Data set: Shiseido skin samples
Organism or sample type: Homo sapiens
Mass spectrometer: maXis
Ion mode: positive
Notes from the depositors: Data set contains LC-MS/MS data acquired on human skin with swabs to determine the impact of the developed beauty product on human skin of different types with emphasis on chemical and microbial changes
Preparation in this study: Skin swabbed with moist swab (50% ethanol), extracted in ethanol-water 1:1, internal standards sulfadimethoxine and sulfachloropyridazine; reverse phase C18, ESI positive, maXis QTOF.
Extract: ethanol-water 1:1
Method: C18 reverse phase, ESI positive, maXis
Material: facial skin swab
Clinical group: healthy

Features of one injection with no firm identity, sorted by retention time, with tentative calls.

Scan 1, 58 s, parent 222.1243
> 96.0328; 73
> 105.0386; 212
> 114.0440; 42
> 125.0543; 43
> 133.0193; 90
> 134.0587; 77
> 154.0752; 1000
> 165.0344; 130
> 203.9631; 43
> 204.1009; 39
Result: Formula candidates: C11H16N3O2+, score 0.10.

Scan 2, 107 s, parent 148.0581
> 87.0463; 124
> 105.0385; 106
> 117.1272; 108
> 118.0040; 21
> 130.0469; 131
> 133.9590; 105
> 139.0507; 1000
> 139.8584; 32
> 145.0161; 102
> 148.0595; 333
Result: Mass differences fit H2O to 130.0469.

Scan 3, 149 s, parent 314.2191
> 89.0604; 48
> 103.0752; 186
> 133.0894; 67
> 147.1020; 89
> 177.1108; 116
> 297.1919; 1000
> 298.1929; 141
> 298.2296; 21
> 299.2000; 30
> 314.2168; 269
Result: Formula candidates: C17H29N3NaO+, score 0.10. Mass differences fit NH3 to 297.1919.

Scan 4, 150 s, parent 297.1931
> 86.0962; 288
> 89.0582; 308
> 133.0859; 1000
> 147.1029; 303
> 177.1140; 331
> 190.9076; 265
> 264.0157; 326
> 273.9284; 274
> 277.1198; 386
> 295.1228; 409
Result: Small ions: 89.0582 C4H9O2+, 86.0962 C5H12N+.

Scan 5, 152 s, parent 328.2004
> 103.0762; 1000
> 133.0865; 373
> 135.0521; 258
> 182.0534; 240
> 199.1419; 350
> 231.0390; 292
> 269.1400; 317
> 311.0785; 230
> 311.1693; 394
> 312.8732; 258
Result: No confident match or formula.

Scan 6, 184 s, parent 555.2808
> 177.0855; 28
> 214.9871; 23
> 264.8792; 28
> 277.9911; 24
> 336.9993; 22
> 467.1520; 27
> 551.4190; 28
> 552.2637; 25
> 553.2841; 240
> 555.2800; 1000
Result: Tentative composition C23H48KO12+. This ion alone may not settle the call.

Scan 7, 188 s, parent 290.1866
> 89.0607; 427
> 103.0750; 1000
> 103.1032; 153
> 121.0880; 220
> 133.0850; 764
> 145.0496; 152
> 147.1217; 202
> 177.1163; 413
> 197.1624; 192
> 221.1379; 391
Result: Formula candidates: C14H29NO3P+, score 0.15. Small ions: 89.0607 C4H9O2+.

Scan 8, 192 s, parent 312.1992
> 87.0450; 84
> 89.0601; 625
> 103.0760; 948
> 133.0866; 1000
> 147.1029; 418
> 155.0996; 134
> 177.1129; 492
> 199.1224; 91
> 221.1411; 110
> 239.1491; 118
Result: Small ions: 89.0601 C4H9O2+, 87.0450 C4H7O2+.

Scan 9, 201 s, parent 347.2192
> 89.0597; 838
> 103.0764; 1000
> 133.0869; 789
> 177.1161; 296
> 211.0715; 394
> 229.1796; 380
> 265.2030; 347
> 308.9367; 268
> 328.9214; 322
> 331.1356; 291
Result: Small ions: 89.0597 C4H9O2+.

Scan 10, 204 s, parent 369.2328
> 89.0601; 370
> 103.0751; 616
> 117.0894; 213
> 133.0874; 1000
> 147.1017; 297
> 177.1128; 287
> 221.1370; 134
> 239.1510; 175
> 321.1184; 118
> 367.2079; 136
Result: Small ions: 89.0601 C4H9O2+.

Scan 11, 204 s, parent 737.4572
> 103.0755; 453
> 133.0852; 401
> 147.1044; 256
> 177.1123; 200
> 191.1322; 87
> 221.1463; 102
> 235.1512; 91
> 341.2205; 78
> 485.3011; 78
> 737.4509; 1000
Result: Likely COCCOCCOCCOCCOCCOCCOCCOCCOCCOCCOCCOCCOCCOCCOCCOCCO (C33H68O17, [M+H]+).
Peak formulas, by exact mass: 103.0755 C5H11O2+; 133.0852 C6H13O3+; 177.1123 C8H17O4+; 341.2205 C15H33O8+; 485.3011 C22H45O11+; 737.4509 precursor
Structure candidates for C33H68O17 [M+H]+, most likely first: COCCOCCOCCOCCOCCOCCOCCOCCOCCOCCOCCOCCOCCOCCOCCOCCO 71%; other 29%

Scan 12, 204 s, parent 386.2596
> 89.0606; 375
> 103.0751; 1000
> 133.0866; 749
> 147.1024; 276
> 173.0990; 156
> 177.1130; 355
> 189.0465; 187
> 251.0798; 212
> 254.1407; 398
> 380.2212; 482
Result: Small ions: 89.0606 C4H9O2+.

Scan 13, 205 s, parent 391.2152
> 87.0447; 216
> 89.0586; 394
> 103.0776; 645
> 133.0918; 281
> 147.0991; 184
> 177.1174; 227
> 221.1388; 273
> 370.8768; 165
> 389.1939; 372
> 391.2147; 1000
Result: Small ions: 89.0586 C4H9O2+, 87.0447 C4H7O2+.

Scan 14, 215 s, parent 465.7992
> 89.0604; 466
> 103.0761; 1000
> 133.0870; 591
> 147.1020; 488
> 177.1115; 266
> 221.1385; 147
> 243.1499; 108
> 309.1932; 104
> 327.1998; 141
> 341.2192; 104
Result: Small ions: 89.0604 C4H9O2+.

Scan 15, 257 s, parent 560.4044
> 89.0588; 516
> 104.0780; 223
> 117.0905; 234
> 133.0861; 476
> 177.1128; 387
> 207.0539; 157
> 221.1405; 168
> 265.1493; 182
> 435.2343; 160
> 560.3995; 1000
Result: Formula candidates: C30H59NO6P+, score 0.12. Small ions: 89.0588 C4H9O2+.

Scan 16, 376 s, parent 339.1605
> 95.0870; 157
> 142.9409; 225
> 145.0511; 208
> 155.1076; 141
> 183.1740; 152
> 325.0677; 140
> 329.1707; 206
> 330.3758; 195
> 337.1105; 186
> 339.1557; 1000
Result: Small ions: 95.0870 C7H11+.
